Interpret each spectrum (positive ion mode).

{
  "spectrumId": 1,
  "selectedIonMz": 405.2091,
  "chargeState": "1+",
  "peak_list": {"56.050": [22, "C3H6N+"], "60.056": 19, "70.065": [82, "C4H8N+"], "74.060": [31, "C3H8NO+"], "84.044": [94, "C4H6NO+"], "84.081": [100, "C5H10N+"], "102.055": [53, "C4H8NO2+"], "116.071": [34, "C5H10NO2+"], "129.102": [31, "C6H13N2O+"], "130.087": [38, "C6H12NO2+"], "147.113": [23, "C6H15N2O2+"], "175.119": [54, "C6H15N4O2+"], "203.103": 17, "405.209": [30, "precursor"]}
}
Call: Tentatively Glu-Thr-Arg, CC(O)C(NC(=O)C(N)CCC(=O)O)C(=O)NC(CCCN=C(N)N)C(=O)O or a related isomer (C15H28N6O7, [M+H]+). Likely class: Polypeptides. (p = 0.51). Elutes at 848 s. Collision energy 50.

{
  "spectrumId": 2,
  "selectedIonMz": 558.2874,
  "peak_list": {"64.970": 18, "70.065": [100, "C4H8N+"], "72.081": [19, "C4H10N+"], "84.080": 15, "86.060": [71, "C4H8NO+"], "127.087": [21, "C6H11N2O+"], "171.076": [20, "C7H11N2O3+"], "242.150": [19, "C11H20N3O3+"], "260.161": 19}
}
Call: Tentatively NCCCCC(NC(=O)C1CCCN1C(=O)CNC(=O)C1CC(O)CN1C(=O)C(CO)NC(=O)CN)C(=O)O or a related isomer (C23H39N7O9, [M+H]+). (p = 0.51) The spectrum may be mixed. Elutes at 842 s. Collision energy 50.

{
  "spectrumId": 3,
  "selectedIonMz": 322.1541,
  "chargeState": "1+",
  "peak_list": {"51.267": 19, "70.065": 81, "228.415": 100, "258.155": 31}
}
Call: Ion formula C11H24N5O4S+; adduct and structure open. A better scan would help confirm this. Some main peaks are unassigned, so the spectrum may be mixed. Elutes at 843 s. Collision energy 50.

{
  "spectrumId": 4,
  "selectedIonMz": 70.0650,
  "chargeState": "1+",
  "peak_list": {"43.054": [1, "C3H7+ loss of HCN"], "68.049": 1, "70.065": [100, "precursor"]}
}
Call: Ion formula C4H8N+; adduct and structure open. May be an in-source fragment. (p = 0.99). Elutes at 840 s. Collision energy 50.

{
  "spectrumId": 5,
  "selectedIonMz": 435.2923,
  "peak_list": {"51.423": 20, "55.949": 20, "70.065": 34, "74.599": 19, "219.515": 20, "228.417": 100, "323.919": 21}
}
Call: Tentative composition C18H39N6O6+. Another ion of the same compound would help confirm this. Some main peaks are unassigned, so the spectrum may be mixed. Elutes at 844 s. Collision energy 50.

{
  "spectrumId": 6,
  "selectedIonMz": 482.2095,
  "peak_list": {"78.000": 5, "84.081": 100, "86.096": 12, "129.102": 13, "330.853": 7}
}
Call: Low-mass fragments fit 129.102 C6H13N2O+, 86.096 C5H12N+, 84.081 C5H10N+. Elutes at 844 s. Collision energy 50.

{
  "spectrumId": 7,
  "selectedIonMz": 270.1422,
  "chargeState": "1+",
  "peak_list": {"58.940": 42, "70.065": [62, "C4H8N+"], "86.096": [100, "C5H12N+"], "110.071": [85, "C5H8N3+"], "142.048": [61, "C4H9NNaO3+"], "151.084": [57, "C6H12N2NaO+"], "197.132": 50, "211.146": 52, "225.159": 57}
}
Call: Tentatively Thr-Lys, CC(O)C(N)C(=O)NC(CCCCN)C(=O)O or a related isomer (C10H21N3O4, [M+Na]+). Likely class: Carboxylic acids and derivatives. Another ion of the same compound would help confirm this. (p = 0.68). Elutes at 846 s. Collision energy 50.

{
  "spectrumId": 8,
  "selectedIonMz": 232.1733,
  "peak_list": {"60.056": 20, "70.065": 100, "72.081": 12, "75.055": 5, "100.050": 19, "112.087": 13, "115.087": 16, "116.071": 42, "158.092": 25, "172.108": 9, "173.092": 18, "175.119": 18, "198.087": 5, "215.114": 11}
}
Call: Ion C11H23N2O3+, likely [M+H]+ of C11H22N2O3; structure open. Likely class: Carboxylic acids and derivatives. What was isolated is the M+1 isotope of that ion. (p = 0.82) The spectrum may be mixed. Elutes at 843 s. Collision energy 50.

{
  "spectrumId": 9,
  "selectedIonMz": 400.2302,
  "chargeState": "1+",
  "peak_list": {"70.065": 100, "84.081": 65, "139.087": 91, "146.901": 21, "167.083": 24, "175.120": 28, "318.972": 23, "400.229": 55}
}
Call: Low-mass fragments fit 139.087 C7H11N2O+, 84.081 C5H10N+, 70.065 C4H8N+. Elutes at 844 s. Collision energy 50.

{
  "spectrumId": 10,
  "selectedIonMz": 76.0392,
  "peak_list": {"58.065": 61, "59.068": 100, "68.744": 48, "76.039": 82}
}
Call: Tentative composition C2H6NO2+. Some main peaks are unassigned, so the spectrum may be mixed. Elutes at 848 s. Collision energy 50.

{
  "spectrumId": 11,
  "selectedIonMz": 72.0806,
  "peak_list": {"55.054": [100, "C4H7+ loss of NH3"], "57.057": 14, "72.081": [96, "precursor"]}
}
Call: Ion formula C4H10N+; adduct and structure open. (p = 1.00). Elutes at 845 s. Collision energy 50.

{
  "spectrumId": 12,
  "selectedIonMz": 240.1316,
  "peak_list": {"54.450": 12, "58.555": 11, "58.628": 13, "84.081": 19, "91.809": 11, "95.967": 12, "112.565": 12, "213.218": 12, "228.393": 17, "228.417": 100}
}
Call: Ion formula C9H19N3NaO3+; adduct and structure open. Another ion of the same compound would help confirm this. Some main peaks are unassigned, so the spectrum may be mixed. Elutes at 843 s. Collision energy 50.

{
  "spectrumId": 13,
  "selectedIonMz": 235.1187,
  "peak_list": {"70.065": [32, "C4H8N+ pyrrolinium (proline/pyrrolidine immonium)"], "83.875": 17, "84.081": [26, "C5H10N+"], "84.938": 16, "110.071": [100, "C5H8N3+ histidine immonium"], "235.119": [72, "precursor"]}
}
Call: Likely Cyclo(his-pro), O=C1C(Cc2cnc[nH]2)N=C(O)C2CCCN12 (C11H14N4O2, [M+H]+). Likely class: Carboxylic acids and derivatives. (p = 0.76). Elutes at 840 s. Collision energy 50.
Chance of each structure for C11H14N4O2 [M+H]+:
- Cyclo(his-pro), O=C1C(Cc2cnc[nH]2)N=C(O)C2CCCN12 76%
- something else 24%

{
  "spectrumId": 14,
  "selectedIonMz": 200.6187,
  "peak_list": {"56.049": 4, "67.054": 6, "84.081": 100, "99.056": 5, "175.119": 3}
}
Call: Unassigned. Elutes at 844 s. Collision energy 50.

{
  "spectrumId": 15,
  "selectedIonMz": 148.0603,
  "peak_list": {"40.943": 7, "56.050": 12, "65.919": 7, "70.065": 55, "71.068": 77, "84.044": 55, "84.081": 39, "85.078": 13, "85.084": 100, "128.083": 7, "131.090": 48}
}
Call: Ion formula C5H10NO4+; adduct and structure open. May be an in-source fragment. Some main peaks are unassigned, so the spectrum may be mixed. The spectrum may be mixed. Elutes at 841 s. Collision energy 50.

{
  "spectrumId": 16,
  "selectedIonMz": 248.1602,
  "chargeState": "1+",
  "peak_list": {"56.049": [11, "C3H6N+"], "74.060": [40, "C3H8NO+"], "84.044": 3, "84.081": [100, "C5H10N+"], "129.102": [26, "C6H13N2O+"], "130.086": [27, "C6H12NO2+"], "147.113": [20, "C6H15N2O2+"], "248.160": [5, "precursor"]}
}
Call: [M+H]+ of C10H21N3O4; probably Thr-Lys, CC(O)C(N)C(=O)NC(CCCCN)C(=O)O or a near isomer. Likely class: Carboxylic acids and derivatives. (p = 0.73). Elutes at 845 s. Collision energy 50.
Chance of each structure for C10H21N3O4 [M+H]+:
- Thr-Lys, CC(O)C(N)C(=O)NC(CCCCN)C(=O)O 73%
- something else 27%

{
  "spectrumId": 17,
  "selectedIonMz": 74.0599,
  "peak_list": {"41.759": 5, "46.588": 5, "47.024": 5, "56.049": [78, "C3H6N+ loss of H2O"], "57.033": [43, "C3H5O+ loss of NH3"], "62.542": 5, "74.060": [100, "precursor"]}
}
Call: Ion formula C3H8NO+; adduct and structure open. May be an in-source fragment. (p = 1.00). Elutes at 841 s. Collision energy 50.

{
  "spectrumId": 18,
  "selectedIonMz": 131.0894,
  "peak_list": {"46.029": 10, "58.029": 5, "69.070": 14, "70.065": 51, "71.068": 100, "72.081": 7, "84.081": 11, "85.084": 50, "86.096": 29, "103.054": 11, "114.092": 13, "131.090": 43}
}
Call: Ion formula C6H12NO2+; adduct and structure open. What was isolated is the M+1 isotope of that ion. The spectrum may be mixed. Elutes at 839 s. Collision energy 50.

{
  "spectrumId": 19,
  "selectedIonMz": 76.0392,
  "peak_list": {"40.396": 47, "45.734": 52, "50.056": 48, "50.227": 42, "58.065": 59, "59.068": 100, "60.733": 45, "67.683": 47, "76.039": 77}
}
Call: Tentative composition C2H6NO2+. Some main peaks are unassigned, so the spectrum may be mixed. Elutes at 841 s. Collision energy 50.

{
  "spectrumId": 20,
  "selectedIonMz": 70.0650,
  "peak_list": {"43.054": [1, "C3H7+ loss of HCN"], "68.049": 1, "70.065": [100, "precursor"]}
}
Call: Ion formula C4H8N+; adduct and structure open. (p = 0.99). Elutes at 845 s. Collision energy 50.

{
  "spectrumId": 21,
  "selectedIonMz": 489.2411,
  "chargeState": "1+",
  "peak_list": {"70.065": [100, "C4H8N+"], "84.044": [12, "C4H6NO+"], "84.080": [16, "C5H10N+"], "101.071": [35, "C4H9N2O+"], "112.087": [33, "C5H10N3+"], "115.086": [17, "C5H11N2O+"], "129.066": [14, "C5H9N2O2+"], "148.057": 9, "344.158": 13, "489.243": [34, "precursor"]}
}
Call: Ion C18H33N8O8+, likely [M+H]+ of C18H32N8O8; structure open. (p = 0.75). Elutes at 847 s. Collision energy 50.

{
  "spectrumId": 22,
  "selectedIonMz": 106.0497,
  "peak_list": {"42.034": [19, "C2H4N+ loss of CH2O2 + H2O"], "50.533": 9, "54.837": 8, "60.044": [100, "C2H6NO+ loss of CH2O2"], "61.145": 10, "81.535": 10, "90.139": 8, "91.682": 10, "96.022": 8}
}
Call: Ion C3H8NO3+, likely [M+H]+ of C3H7NO3; structure open. Likely class: Carboxylic acids and derivatives. (p = 0.90). Elutes at 846 s. Collision energy 50.
Chance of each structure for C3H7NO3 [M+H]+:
- SERINE, NC(CO)C(=O)O 34%
- something else 66%

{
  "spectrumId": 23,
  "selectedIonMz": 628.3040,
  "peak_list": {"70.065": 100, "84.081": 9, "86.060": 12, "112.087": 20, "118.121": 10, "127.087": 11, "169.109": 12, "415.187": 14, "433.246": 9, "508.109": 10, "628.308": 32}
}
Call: Low-mass fragments fit 127.087 C6H11N2O+, 112.087 C5H10N3+, 86.060 C4H8NO+, 84.081 C5H10N+, 70.065 C4H8N+. Elutes at 846 s. Collision energy 50.

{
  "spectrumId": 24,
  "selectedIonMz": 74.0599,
  "peak_list": {"40.055": 5, "52.671": 6, "56.049": [82, "C3H6N+ loss of H2O"], "57.033": [42, "C3H5O+ loss of NH3"], "74.060": [100, "precursor"]}
}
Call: Ion formula C3H8NO+; adduct and structure open. May be an in-source fragment. (p = 1.00). Elutes at 847 s. Collision energy 50.

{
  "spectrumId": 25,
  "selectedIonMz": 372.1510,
  "peak_list": {"54.002": 8, "70.065": [19, "C4H8N+"], "84.081": [9, "C5H10N+"], "110.071": [100, "C5H8N3+"], "126.056": [19, "C6H8NO2+"], "156.077": [59, "C6H10N3O2+"]}
}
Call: Tentatively NC(CO)C(=O)NC(CCC(=O)O)C(=O)NC(Cc1cnc[nH]1)C(=O)O or a related isomer (C14H21N5O7, [M+H]+). (p = 0.52). Elutes at 846 s. Collision energy 50.
Chance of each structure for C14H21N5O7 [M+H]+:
- NC(CO)C(=O)NC(CCC(=O)O)C(=O)NC(Cc1cnc[nH]1)C(=O)O 25%
- something else 75%

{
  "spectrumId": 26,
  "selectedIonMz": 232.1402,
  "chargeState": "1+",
  "peak_list": {"60.056": 22, "70.065": [100, "C4H8N+"], "71.049": [6, "C4H7O+"], "72.081": [13, "C4H10N+"], "100.050": [19, "C3H6N3O+"], "112.087": [13, "C5H10N3+"], "115.087": [16, "C5H11N2O+"], "116.070": [41, "C5H10NO2+"], "158.092": [29, "C6H12N3O2+ loss of C2H6N2O"], "172.108": [8, "C7H14N3O2+ loss of CH4N2O"], "173.092": [17, "C7H13N2O3+ loss of CH5N3"], "175.119": [20, "C6H15N4O2+ loss of C2H3NO"], "215.114": [10, "C8H15N4O3+ loss of NH3"], "232.140": [44, "precursor"]}
}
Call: Tentatively Gly-Arg, N=C(N)NCCCC(NC(=O)CN)C(=O)O or a related isomer (C8H17N5O3, [M+H]+). Likely class: Carboxylic acids and derivatives. (p = 0.66). Elutes at 844 s. Collision energy 50.
Chance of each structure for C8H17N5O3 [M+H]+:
- Gly-Arg, N=C(N)NCCCC(NC(=O)CN)C(=O)O 66%
- Arginylglycine, N=C(N)NCCCC(N)C(=O)NCC(=O)O 3%
- something else 31%

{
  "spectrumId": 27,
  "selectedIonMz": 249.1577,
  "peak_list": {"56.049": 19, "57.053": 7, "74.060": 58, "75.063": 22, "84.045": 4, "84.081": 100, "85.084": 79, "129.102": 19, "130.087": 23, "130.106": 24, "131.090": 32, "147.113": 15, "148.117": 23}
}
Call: Low-mass fragments fit 147.113 C6H15N2O2+, 130.087 C6H12NO2+, 129.102 C6H13N2O+, 84.081 C5H10N+, 74.060 C3H8NO+, 56.049 C3H6N+. The spectrum may be mixed. Elutes at 847 s. Collision energy 50.

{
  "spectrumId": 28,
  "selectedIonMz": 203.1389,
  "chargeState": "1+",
  "peak_list": {"84.081": [59, "C5H10N+"], "86.096": [100, "C5H12N+"], "109.927": 20, "112.113": [24, "C7H14N+ loss of C2H5NO3"], "132.102": [37, "C6H14NO2+ loss of C3H5NO"]}
}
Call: Ion C9H19N2O3+, likely [M+H]+ of C9H18N2O3; structure open. Likely class: Carboxylic acids and derivatives. (p = 0.80). Elutes at 839 s. Collision energy 50.
Chance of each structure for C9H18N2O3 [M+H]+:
- Ala-Ile, CCC(C)C(NC(=O)C(C)N)C(=O)O 30%
- Ala-Leu, CC(C)CC(NC(=O)C(C)N)C(=O)O 7%
- something else 63%

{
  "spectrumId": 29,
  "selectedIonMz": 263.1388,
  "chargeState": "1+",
  "peak_list": {"70.065": [100, "C4H8N+"], "86.096": [5, "C5H12N+"]}
}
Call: Ion C14H19N2O3+, likely [M+H]+ of C14H18N2O3; structure open. A better scan would help confirm this. (p = 0.82). Elutes at 849 s. Collision energy 50.

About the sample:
Source: Escherichia coli
Acquired on: Thermo Orbitrap Exploris 240
Run details: material: culture supernatant; strain: clinical isolate; treatment: untreated growth control; time: 4 h
Title: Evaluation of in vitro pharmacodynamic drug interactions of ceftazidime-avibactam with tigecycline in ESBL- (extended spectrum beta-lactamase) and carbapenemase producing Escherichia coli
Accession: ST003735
